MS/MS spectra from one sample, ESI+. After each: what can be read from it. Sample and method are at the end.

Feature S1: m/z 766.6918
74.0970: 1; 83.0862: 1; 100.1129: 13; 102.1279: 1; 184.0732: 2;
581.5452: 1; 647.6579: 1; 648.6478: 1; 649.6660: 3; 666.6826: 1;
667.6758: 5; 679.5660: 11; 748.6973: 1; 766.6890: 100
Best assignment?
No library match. No confident formula. Low-mass fragments fit 102.1279 C6H16N+, 100.1129 C6H14N+, 83.0862 C6H11+, 74.0970 C4H12N+. Retention time: 545 s.

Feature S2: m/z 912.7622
277.2173: 3 <C18H29O2+>; 575.5041: 4 <C37H67O4+>; 577.5193: 3 <C37H69O4+>; 591.4957: 9 <C37H67O5+>; 599.5043: 6 <C39H67O4+>;
601.5170: 14 <C39H69O4+>; 613.4809: 18 <C39H65O5+>; 615.4983: 22 <C39H67O5+>; 617.5097: 3 <C39H69O5+>; 625.5123: 3;
639.4939: 3 <C41H67O5+>; 877.7228: 12 <C57H97O6+ loss of H2O + NH3>; 895.7371: 39 <C57H99O7+ loss of NH3>; 912.7593: 100 <C57H102NO7+ precursor>
Which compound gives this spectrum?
Best ion formula, uncertain: C57H102NO7+. Retention time: 551 s.

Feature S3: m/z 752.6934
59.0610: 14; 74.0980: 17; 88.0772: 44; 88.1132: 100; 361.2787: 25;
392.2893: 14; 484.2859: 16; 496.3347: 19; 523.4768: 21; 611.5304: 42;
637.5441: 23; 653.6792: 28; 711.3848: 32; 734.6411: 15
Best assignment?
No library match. No confident formula. Low-mass fragments fit 88.1132 C5H14N+, 59.0610 C2H7N2+. Retention time: 550 s.

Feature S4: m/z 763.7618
184.0723: 3; 264.2687: 16 <C18H34N+>; 282.2796: 2; 616.6414: 2; 628.6375: 9;
646.6490: 100 <C43H84NO2+>; 664.6601: 35 <C43H86NO3+ loss of C6H13N>; 763.7648: 32 <C49H99N2O3+ precursor>
What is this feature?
C49H99N2O3+; most likely C49H95NO3 as [M+NH4]+. No structure assigned. (p = 0.75). Retention time: 543 s.

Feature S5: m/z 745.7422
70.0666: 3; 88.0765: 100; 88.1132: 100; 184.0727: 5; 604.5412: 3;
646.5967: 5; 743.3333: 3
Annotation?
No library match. No confident formula. Low-mass fragments fit 88.1132 C5H14N+, 88.0765 C4H10NO+. Retention time: 553 s.

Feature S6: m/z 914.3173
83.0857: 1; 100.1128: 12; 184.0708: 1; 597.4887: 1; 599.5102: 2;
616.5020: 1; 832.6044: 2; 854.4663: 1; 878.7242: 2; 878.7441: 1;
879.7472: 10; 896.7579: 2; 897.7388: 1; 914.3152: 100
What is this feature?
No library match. No confident formula. Low-mass fragments fit 100.1128 C6H14N+, 83.0857 C6H11+. Retention time: 538 s.

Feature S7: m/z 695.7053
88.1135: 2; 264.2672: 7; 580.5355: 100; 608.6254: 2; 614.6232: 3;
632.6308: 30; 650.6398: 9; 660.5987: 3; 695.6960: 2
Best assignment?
Best ion formula, uncertain: C44H91N2O3+. Some main peaks are unassigned, so the spectrum may be mixed. Retention time: 534 s.

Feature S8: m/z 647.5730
147.1150: 1; 279.2328: 6 <C18H31O2+>; 301.2864: 1; 317.2380: 1; 359.2966: 2 <C24H39O2+>;
367.3327: 4; 369.3498: 11 <C27H45+>; 371.2946: 1 <C25H39O2+>; 385.3096: 1 <C26H41O2+>; 399.3243: 1 <C27H43O2+>;
441.2867: 2; 453.3756: 1 <C31H49O2+>; 640.6213: 5; 647.5729: 100 <C45H75O2+ precursor>
Identity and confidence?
Tentatively the lipid CE 18:3 (C45H74O2, [M+H]+). (p = 0.64). Retention time: 550 s.

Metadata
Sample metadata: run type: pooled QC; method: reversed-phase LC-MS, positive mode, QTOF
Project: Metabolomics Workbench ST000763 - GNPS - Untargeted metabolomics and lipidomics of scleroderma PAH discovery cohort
